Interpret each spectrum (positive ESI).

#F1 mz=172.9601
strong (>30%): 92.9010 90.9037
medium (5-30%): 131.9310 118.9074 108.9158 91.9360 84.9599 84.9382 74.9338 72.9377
Likely inorganic or metal-containing ion. Estimated probability 0.80. Elutes at 807 s.

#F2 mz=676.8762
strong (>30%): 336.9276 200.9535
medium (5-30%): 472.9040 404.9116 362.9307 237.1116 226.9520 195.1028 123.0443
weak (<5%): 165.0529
Likely inorganic or metal-containing ion. Estimated probability 0.80. Elutes at 787 s.

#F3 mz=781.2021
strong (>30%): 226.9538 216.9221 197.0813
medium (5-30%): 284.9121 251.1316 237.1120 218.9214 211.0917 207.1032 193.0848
Likely siloxane background ion. This scan alone may not settle the call. Estimated probability 0.88. Elutes at 641 s.

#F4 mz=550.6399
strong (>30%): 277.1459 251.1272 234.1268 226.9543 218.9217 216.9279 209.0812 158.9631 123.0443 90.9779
Likely inorganic or metal-containing ion. This scan alone may not settle the call. Estimated probability 0.73. Elutes at 746 s.

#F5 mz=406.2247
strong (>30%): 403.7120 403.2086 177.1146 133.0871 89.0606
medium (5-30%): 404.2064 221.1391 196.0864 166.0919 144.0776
Tentative composition C22H32NO6+. The call may need more than this one scan. Estimated probability 0.60. Elutes at 229 s.

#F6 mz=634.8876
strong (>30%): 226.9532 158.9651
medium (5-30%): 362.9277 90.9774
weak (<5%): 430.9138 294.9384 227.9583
Likely inorganic or metal-containing ion. Estimated probability 0.80. Elutes at 790 s.

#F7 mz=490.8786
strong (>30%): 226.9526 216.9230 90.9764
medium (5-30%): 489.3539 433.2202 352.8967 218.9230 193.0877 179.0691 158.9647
Likely inorganic or metal-containing ion. Estimated probability 0.80. Elutes at 736 s.

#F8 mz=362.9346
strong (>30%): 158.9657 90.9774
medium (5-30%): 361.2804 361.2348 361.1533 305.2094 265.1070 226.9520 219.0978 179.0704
Likely inorganic or metal-containing ion. Estimated probability 0.80. Elutes at 680 s.

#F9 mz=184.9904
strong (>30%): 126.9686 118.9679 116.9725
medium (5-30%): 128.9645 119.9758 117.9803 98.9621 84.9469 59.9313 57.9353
Likely inorganic or metal-containing ion. Estimated probability 0.80. Elutes at 798 s.

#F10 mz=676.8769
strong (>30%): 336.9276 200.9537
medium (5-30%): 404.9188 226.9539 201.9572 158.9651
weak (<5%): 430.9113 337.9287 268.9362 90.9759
Likely inorganic or metal-containing ion. Estimated probability 0.80. Elutes at 791 s.

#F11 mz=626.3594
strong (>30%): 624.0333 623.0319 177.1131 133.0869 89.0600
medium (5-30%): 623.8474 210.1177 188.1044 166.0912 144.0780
Tentative composition C33H48N5O7+. This ion alone may not settle the call. Estimated probability 0.56. Elutes at 252 s.
Peaks:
m/z 210.1177 C5H16N5O4+

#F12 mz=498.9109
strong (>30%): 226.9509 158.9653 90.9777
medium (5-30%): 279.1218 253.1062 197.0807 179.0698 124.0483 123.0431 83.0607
Likely inorganic or metal-containing ion. Estimated probability 0.80. Elutes at 729 s.

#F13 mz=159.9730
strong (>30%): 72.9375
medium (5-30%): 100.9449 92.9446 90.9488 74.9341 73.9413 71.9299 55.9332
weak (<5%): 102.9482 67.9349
Likely inorganic or metal-containing ion. Estimated probability 0.80. Elutes at 816 s.

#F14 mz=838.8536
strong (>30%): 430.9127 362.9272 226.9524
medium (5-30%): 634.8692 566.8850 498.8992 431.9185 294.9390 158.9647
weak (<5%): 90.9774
Reads as salt cluster ion (C12H8O20F6Na11+). Estimated probability 0.89. Elutes at 790 s.

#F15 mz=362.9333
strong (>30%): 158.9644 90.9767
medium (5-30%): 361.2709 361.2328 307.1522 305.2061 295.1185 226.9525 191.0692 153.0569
Likely inorganic or metal-containing ion. Estimated probability 0.80. Elutes at 742 s.

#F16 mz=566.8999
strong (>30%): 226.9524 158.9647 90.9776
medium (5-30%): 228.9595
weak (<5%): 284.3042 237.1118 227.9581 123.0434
Likely inorganic or metal-containing ion. Estimated probability 0.80. Elutes at 788 s.

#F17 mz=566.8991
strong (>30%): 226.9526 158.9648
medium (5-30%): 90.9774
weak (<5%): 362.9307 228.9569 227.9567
Likely inorganic or metal-containing ion. Estimated probability 0.80. Elutes at 790 s.

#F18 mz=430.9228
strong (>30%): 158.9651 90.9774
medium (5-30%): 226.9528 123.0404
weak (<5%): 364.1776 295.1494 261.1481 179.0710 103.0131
Likely inorganic or metal-containing ion. Estimated probability 0.80. Elutes at 727 s.

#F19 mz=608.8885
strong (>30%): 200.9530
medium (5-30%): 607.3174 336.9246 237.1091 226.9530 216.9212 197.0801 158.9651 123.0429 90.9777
Likely inorganic or metal-containing ion. This scan alone may not settle the call. Estimated probability 0.78. Elutes at 764 s.

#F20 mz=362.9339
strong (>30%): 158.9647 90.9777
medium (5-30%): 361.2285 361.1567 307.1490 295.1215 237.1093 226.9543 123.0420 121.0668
Likely inorganic or metal-containing ion. Estimated probability 0.80. Elutes at 709 s.

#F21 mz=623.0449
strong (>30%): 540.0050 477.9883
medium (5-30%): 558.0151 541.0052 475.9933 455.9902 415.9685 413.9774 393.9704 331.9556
Likely inorganic or metal-containing ion. This scan alone may not settle the call. Estimated probability 0.73. Elutes at 802 s.

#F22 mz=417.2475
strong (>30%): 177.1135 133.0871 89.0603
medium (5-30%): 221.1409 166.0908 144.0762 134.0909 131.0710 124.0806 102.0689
Reads as magnesium adduct ion (MgC13H37N4O9+). Estimated probability 0.59. Elutes at 233 s.

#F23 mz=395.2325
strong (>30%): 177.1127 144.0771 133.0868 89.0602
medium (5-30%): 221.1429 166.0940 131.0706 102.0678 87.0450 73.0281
Reads as magnesium adduct ion (MgC18H33N3O5+). Estimated probability 0.52. Elutes at 229 s.

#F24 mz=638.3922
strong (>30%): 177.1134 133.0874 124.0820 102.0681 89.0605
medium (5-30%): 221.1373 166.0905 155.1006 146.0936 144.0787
Tentative composition C27H60NO15+. This scan alone may not settle the call. Estimated probability 0.69. Elutes at 318 s.
Peaks:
m/z 89.0605 C4H9O2+
Candidates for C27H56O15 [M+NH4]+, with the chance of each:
OCCOCCOCCOCCOCCOCCOCC(O)COCCOCCOCCOCCOCCOCCO (in silico), p=0.07
COC(O)COCCOCCOCCOCCOCCOCCOCCOCCOCCOCCOCCOCCO, p=0.03
something else, p=0.90

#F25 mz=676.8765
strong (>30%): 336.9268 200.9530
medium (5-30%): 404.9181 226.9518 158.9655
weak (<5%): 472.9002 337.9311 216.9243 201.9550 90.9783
Likely inorganic or metal-containing ion. Estimated probability 0.80. Elutes at 793 s.

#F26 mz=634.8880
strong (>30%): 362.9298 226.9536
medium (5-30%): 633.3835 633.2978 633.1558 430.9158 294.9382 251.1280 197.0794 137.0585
Likely inorganic or metal-containing ion. Estimated probability 0.80. Elutes at 748 s.

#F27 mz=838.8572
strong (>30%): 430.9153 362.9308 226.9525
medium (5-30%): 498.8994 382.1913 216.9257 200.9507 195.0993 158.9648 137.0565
Reads as salt cluster ion (C12H8O20F6Na11+). Estimated probability 0.89. Elutes at 756 s.

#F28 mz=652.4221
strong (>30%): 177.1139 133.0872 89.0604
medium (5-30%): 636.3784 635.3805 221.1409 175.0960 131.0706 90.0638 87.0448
Tentative composition C28H62NO15+. Class: Organooxygen compounds. Estimated probability 0.86. Elutes at 220 s.
Peaks:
m/z 87.0448 C4H7O2+
m/z 89.0604 C4H9O2+
m/z 175.0960 C8H15O4+
m/z 635.3805 C28H59O15+
m/z 636.3784 C27H58NO15+

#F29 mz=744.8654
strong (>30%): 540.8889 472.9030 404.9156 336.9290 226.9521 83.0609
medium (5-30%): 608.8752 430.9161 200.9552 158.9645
Reads as salt cluster ion (C9H11N2O22Na9K+). Estimated probability 0.53. Elutes at 789 s.

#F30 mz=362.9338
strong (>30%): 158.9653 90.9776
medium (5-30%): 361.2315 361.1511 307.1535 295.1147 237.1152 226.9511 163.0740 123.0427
Likely inorganic or metal-containing ion. This scan alone may not settle the call. Estimated probability 0.68. Elutes at 773 s.

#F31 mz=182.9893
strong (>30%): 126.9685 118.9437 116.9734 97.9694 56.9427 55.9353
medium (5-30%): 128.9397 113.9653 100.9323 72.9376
Likely inorganic or metal-containing ion. Estimated probability 0.80. Elutes at 805 s.

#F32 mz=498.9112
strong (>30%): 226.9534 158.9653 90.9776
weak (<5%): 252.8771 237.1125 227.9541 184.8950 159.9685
Likely inorganic or metal-containing ion. Estimated probability 0.80. Elutes at 791 s.

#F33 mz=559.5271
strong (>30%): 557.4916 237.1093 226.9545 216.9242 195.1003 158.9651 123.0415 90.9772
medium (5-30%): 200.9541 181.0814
Likely inorganic or metal-containing ion. This scan alone may not settle the call. Estimated probability 0.65. Elutes at 651 s.

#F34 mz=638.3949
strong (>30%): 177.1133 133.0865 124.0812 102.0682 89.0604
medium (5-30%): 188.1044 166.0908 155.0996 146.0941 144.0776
Tentative composition C27H60NO15+. This scan alone may not settle the call. Estimated probability 0.69. Elutes at 314 s.
Peaks:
m/z 89.0604 C4H9O2+
Candidates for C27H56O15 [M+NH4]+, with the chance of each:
OCCOCCOCCOCCOCCOCCOCC(O)COCCOCCOCCOCCOCCOCCO (in silico), p=0.07
COC(O)COCCOCCOCCOCCOCCOCCOCCOCCOCCOCCOCCOCCO, p=0.03
something else, p=0.90

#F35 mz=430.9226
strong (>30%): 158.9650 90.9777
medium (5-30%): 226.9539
Likely inorganic or metal-containing ion. Estimated probability 0.80. Elutes at 791 s.

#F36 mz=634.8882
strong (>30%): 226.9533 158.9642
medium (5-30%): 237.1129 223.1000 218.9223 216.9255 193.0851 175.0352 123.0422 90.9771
Likely inorganic or metal-containing ion. Estimated probability 0.80. Elutes at 758 s.

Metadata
Sample origin: Homo sapiens
MS platform: maXis
Sample metadata: material: feces; clinical group: Crohn's disease
Project: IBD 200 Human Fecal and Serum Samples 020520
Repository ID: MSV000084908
